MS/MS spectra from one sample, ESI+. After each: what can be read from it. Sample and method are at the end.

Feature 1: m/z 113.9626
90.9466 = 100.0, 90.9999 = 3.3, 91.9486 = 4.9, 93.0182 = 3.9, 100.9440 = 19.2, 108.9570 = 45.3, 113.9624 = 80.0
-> Likely iron adduct ion: FeC2H4NO+. This scan alone may not settle the call. Estimated probability 0.89. Retention time: 14.8 min.

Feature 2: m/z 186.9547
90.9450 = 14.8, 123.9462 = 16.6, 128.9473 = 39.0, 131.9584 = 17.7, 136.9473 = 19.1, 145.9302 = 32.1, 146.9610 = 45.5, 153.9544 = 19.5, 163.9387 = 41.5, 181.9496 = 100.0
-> Reads as inorganic or metal-containing ion. This scan alone may not settle the call. Estimated probability 0.76. Retention time: 14.8 min.

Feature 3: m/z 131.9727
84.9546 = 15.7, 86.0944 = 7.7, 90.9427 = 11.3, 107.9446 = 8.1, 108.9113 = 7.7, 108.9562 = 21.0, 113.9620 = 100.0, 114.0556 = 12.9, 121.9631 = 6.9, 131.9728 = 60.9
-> Reads as inorganic or metal-containing ion. Estimated probability 0.80. Retention time: 14.9 min.

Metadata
Mass spectrometer: maXis 4G
Study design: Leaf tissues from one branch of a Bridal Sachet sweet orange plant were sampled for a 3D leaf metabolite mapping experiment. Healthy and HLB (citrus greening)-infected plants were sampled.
Run details: run type: blank
Dataset: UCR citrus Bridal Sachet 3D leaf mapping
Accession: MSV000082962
